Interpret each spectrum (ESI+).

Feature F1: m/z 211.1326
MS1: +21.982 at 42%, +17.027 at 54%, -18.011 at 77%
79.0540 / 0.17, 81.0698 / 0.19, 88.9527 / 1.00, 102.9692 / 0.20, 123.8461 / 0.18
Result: Best ion formula, uncertain: C12H19O3+. Another ion of the same compound would help confirm this. Much of the strong signal is not assigned to this ion. Retention time: 10.3 min. Collision energy 40.

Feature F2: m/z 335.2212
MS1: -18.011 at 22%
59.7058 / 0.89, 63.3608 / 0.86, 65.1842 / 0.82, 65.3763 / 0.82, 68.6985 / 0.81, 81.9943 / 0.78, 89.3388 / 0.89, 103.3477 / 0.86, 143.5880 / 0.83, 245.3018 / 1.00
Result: Best ion formula, uncertain: C20H31O4+. Another ion of the same compound would help confirm this. Much of the strong signal is not assigned to this ion. Retention time: 10.4 min. Collision energy 40.

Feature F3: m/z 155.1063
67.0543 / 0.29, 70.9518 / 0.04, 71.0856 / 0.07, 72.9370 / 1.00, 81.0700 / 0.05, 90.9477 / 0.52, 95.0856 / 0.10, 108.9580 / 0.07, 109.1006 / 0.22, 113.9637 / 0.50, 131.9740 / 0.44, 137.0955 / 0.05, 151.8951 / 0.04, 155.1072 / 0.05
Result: C9H15O2+; most likely C9H14O2 as [M+H]+. No structure assigned. Much of the strong signal is not assigned to this ion. The spectrum may be mixed. Retention time: 10.5 min. Collision energy 40.

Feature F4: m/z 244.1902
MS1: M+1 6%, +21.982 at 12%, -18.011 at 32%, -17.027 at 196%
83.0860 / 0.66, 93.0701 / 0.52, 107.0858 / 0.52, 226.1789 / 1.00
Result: Fragments: 107.0858 C8H11+, 93.0701 C7H9+, 83.0860 C6H11+. Composition C13H26NO3+; not identified further. (p = 1.00). Retention time: 10.6 min. Collision energy 40.

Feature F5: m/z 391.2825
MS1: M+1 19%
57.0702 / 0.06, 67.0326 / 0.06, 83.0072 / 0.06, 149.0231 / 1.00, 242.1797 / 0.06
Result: Assigned ions: 149.0231 C8H5O3+, 57.0702 C4H9+. Best ion formula, uncertain: C24H39O4+. (p = 0.52). Retention time: 10.6 min. Collision energy 40.

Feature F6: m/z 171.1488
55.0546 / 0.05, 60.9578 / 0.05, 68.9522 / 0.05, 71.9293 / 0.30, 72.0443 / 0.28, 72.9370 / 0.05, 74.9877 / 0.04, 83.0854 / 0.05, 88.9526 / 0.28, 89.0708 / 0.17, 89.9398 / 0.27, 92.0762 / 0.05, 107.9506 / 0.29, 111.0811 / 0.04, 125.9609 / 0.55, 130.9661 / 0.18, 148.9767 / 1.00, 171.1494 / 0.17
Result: Assigned ions: 89.0708 C3H9N2O+, 72.0443 C3H6NO+. Best ion formula, uncertain: C9H19N2O+. Much of the strong signal is not assigned to this ion. The spectrum may be mixed. Retention time: 10.7 min. Collision energy 40.

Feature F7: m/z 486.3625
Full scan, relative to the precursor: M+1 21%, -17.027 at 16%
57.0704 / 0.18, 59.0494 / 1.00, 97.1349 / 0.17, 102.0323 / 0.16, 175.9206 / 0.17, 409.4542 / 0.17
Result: No confident match or formula. Retention time: 10.8 min. Collision energy 40.

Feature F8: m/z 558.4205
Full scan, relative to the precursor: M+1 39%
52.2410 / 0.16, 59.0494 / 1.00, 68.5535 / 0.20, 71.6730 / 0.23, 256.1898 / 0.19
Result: [M+NH4]+ of C27H56O10: PPG (9), CC(O)COC(C)COC(C)COC(C)COC(C)COC(C)COC(C)COC(C)COC(C)CO. Class: Organooxygen compounds. This scan alone may not settle the call. (p = 0.91). Retention time: 10.8 min. Collision energy 40.
Structure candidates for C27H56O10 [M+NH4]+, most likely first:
  PPG (9), CC(O)COC(C)COC(C)COC(C)COC(C)COC(C)COC(C)COC(C)COC(C)CO, p=0.91
  other, p=0.09

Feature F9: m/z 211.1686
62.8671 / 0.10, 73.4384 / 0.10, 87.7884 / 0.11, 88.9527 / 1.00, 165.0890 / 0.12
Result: Best ion formula, uncertain: C13H23O2+. This scan alone may not settle the call. Much of the strong signal is not assigned to this ion. The spectrum may be mixed. Retention time: 10.8 min. Collision energy 40.

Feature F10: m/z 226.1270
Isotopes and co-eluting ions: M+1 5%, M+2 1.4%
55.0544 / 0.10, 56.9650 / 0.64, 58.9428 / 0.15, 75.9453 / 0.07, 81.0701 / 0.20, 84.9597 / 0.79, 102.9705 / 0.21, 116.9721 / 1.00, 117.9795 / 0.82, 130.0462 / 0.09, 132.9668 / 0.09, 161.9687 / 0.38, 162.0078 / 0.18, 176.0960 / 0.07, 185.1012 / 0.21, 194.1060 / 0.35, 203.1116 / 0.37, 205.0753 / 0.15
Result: Reads as multiply charged ion. Another ion of the same compound would help confirm this. (p = 0.90). Retention time: 11.1 min. Collision energy 40.

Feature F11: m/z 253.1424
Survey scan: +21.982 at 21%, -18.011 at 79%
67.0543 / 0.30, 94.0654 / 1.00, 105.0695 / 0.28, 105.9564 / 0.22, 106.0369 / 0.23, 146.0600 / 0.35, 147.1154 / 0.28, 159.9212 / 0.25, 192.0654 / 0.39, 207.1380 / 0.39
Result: Neutral losses: CH2O2 to 207.1380. Retention time: 11.1 min. Collision energy 40.

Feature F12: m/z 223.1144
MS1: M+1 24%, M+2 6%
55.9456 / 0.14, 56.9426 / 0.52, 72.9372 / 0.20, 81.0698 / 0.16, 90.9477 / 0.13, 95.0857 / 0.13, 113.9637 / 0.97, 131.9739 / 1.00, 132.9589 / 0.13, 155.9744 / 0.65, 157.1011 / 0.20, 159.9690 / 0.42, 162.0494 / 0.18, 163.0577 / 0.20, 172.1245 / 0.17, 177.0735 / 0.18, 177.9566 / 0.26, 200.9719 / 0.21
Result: Best ion formula, uncertain: C13H19OS+. The call may need more than this one scan. Much of the strong signal is not assigned to this ion. Retention time: 11.1 min. Collision energy 40.

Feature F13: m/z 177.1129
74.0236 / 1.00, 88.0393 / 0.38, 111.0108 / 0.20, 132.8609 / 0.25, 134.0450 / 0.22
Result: Unknown. The spectrum may be mixed. Retention time: 11.2 min. Collision energy 40.

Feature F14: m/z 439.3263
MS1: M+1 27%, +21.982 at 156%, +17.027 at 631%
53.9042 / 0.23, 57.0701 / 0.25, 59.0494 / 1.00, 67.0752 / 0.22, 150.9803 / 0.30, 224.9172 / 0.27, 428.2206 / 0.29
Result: Best ion formula, uncertain: C22H47O8+. Another ion of the same compound would help confirm this. Retention time: 11.2 min. Collision energy 40.

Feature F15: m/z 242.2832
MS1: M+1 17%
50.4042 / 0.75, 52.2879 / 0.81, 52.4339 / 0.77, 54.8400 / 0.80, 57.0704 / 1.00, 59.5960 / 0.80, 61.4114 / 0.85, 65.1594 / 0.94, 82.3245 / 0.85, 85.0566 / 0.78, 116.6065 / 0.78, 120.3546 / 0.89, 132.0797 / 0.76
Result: Best ion formula, uncertain: C16H36N+. Much of the strong signal is not assigned to this ion. Retention time: 11.5 min. Collision energy 40.

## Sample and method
Source: Canis lupus familiaris
Mass spectrometer: Thermo Q Exactive Orbitrap
Material: serum
This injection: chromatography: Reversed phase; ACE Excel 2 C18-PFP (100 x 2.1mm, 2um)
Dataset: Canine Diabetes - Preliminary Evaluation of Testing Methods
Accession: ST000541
